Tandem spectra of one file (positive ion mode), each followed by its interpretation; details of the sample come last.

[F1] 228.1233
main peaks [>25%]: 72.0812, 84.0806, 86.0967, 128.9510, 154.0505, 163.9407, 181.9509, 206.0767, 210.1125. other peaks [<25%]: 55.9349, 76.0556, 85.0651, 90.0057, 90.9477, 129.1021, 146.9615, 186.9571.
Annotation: Best ion formula, uncertain: C11H18NO4+. Retention time: 2.4 min.

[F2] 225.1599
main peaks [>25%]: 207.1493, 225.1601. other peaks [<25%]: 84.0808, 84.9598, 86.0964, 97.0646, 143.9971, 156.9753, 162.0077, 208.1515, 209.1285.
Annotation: Ion C12H21N2O2+, likely [M+H]+ of C12H20N2O2; structure open. Retention time: 2.4 min.
Fragment ions: 84.0808 C5H10N+; 86.0964 C5H12N+; 97.0646 C6H9O+; 207.1493 C12H19N2O+; 209.1285 C11H17N2O2+; 225.1601 C12H21N2O2+ (precursor)

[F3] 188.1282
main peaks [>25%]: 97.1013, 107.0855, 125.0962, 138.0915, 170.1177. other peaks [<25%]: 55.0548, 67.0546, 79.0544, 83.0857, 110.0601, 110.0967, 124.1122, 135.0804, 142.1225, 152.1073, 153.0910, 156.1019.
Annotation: [M+H]+ of C9H17NO3; best candidate, uncertain: 9-amino-9-oxononanoic acid, NC(=O)CCCCCCCC(=O)O. Class: Fatty Acyls. Retention time: 2.5 min.
Fragment ions: 55.0548 C4H7+; 67.0546 C5H7+; 79.0544 C6H7+; 83.0857 C6H11+; 97.1013 C7H13+; 107.0855 C8H11+; 110.0601 C6H8NO+; 110.0967 C7H12N+; 124.1122 C8H14N+; 125.0962 C8H13O+; 135.0804 C9H11O+; 138.0915 C8H12NO+; 142.1225 C8H16NO+; 152.1073 C9H14NO+; 153.0910 C9H13O2+; 156.1019 C8H14NO2+; 170.1177 C9H16NO2+
Possible structures for C9H17NO3 [M+H]+ (probability): 51% 9-amino-9-oxononanoic acid, NC(=O)CCCCCCCC(=O)O; 7% 8-amino-7-oxononanoic acid, CC(N)C(=O)CCCCCC(=O)O; 5% 8-amino-2-methyl-8-oxooctanoic acid, CC(CCCCCC(N)=O)C(=O)O; 37% none of these

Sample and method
Species: Rattus norvegicus
Instrument: maXis
Study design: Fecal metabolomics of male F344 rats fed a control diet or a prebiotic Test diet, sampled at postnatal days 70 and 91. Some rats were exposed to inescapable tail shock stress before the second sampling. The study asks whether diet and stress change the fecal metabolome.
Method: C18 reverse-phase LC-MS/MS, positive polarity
Material: feces
Title: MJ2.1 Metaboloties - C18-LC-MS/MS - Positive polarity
Keywords: MJ2.1 metabolites
